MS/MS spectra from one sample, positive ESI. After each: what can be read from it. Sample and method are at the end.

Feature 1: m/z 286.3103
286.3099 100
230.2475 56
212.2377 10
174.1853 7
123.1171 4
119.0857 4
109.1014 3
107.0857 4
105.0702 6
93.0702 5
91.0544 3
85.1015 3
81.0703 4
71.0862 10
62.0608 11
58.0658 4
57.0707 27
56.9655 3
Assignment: Ion C18H40NO+, likely [M+H]+ of C18H39NO; structure open. Class: Organonitrogen compounds. CE 27.5.
Annotated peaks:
57.0707 C4H9+
58.0658 C3H8N+
62.0608 C2H8NO+
71.0862 C5H11+
81.0703 C6H9+
85.1015 C6H13+
109.1014 C8H13+
123.1171 C9H15+
174.1853 C10H24NO+
212.2377 C14H30N+ loss of C4H10O
230.2475 C14H32NO+ loss of C4H8
286.3099 C18H40NO+ precursor

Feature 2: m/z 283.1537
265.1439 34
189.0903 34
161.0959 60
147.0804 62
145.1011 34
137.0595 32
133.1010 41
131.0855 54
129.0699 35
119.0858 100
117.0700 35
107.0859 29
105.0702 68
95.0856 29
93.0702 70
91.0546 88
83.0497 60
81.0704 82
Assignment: Tentatively artemisinin, CC1CCC2C(C)C(=O)OC3OC4(C)CCC1C32OO4 or a related isomer (C15H22O5, [M+H]+). CE 27.5.
Annotated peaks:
81.0704 C6H9+
83.0497 C5H7O+
91.0546 C7H7+
93.0702 C7H9+
95.0856 C7H11+
105.0702 C8H9+
107.0859 C8H11+
117.0700 C9H9+
119.0858 C9H11+
129.0699 C10H9+
131.0855 C10H11+
133.1010 C10H13+
137.0595 C8H9O2+
145.1011 C11H13+
147.0804 C10H11O+
161.0959 C11H13O+
265.1439 C15H21O4+ loss of H2O
Structure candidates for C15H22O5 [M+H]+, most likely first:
artemisinin, CC1CCC2C(C)C(=O)OC3OC4(C)CCC1C32OO4 42%
CC1CCC2C(C)C(=O)OC3OC(C)C4CC1C32OO4 5%
none of these 53%

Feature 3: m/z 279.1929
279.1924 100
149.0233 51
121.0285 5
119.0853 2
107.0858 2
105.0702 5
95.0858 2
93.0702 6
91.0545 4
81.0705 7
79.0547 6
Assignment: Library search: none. Formula candidates: C15H28NaO3+ 0.08. Fragments with one fitting formula: 81.0705 C6H9+, 79.0547 C6H7+. CE 27.5.

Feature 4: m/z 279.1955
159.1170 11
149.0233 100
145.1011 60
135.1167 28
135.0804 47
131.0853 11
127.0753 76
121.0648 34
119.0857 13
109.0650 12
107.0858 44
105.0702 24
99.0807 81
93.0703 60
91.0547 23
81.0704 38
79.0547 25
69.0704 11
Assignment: Ion formula C17H27O3+; adduct and structure open. CE 27.5.
Annotated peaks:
69.0704 C5H9+
79.0547 C6H7+
81.0704 C6H9+
91.0547 C7H7+
93.0703 C7H9+
99.0807 C6H11O+
105.0702 C8H9+
107.0858 C8H11+
109.0650 C7H9O+
119.0857 C9H11+
121.0648 C8H9O+
127.0753 C7H11O2+
131.0853 C10H11+
135.0804 C9H11O+
135.1167 C10H15+
145.1011 C11H13+
159.1170 C12H15+

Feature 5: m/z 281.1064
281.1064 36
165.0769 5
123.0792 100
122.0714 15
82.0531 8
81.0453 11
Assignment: Tentatively Cc1ncc(Cn2c(C)c(CCO)sc2=O)c(N)n1 (C12H16N4O2S, [M+H]+). CE 27.5.
Annotated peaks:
81.0453 C4H5N2+
122.0714 C6H8N3+
123.0792 C6H9N3+•
165.0769 C7H9N4O+
281.1064 C12H17N4O2S+ precursor
Structure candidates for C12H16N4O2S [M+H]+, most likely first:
Cc1ncc(Cn2c(C)c(CCO)sc2=O)c(N)n1 66%
none of these 34%

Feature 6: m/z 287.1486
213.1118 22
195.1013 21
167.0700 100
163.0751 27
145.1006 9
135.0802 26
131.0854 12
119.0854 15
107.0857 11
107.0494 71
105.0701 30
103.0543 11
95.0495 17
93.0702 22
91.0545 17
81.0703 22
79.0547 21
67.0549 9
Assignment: Tentatively COc1cc(CCCO)cc(OC)c1OC(CO)CO or a related isomer (C14H22O6, [M+H]+). CE 27.5.
Annotated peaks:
67.0549 C5H7+
79.0547 C6H7+
81.0703 C6H9+
91.0545 C7H7+
93.0702 C7H9+
95.0495 C6H7O+
103.0543 C8H7+
105.0701 C8H9+
107.0494 C7H7O+
107.0857 C8H11+
119.0854 C9H11+
131.0854 C10H11+
135.0802 C9H11O+
145.1006 C11H13+
167.0700 C9H11O3+
195.1013 C11H15O3+ loss of C3H8O3
213.1118 C11H17O4+ loss of C3H6O2
Structure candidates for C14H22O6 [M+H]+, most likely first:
COc1cc(CCCO)cc(OC)c1OC(CO)CO 37%
none of these 63%

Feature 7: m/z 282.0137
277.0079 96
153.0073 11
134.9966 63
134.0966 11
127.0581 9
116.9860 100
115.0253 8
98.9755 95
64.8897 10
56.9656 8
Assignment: Probably not a sample metabolite as such: calcium adduct ion, CaC6H12NO9+. CE 27.5.

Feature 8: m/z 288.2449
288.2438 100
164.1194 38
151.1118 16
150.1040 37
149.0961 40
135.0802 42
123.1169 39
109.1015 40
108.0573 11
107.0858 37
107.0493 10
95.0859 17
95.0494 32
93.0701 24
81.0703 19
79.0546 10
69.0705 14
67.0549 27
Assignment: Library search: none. Formula: undetermined. Fragments with one fitting formula: 123.1169 C9H15+, 109.1015 C8H13+, 107.0858 C8H11+, 95.0859 C7H11+, 93.0701 C7H9+, 81.0703 C6H9+, 79.0546 C6H7+, 69.0705 C5H9+. CE 27.5.

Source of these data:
Organism listed for the study: Illicium henryi
Mass spectrometer: Q Exactive
Study: Reference metabolome of Illicium henryi, several tissues, redundant spectra removed
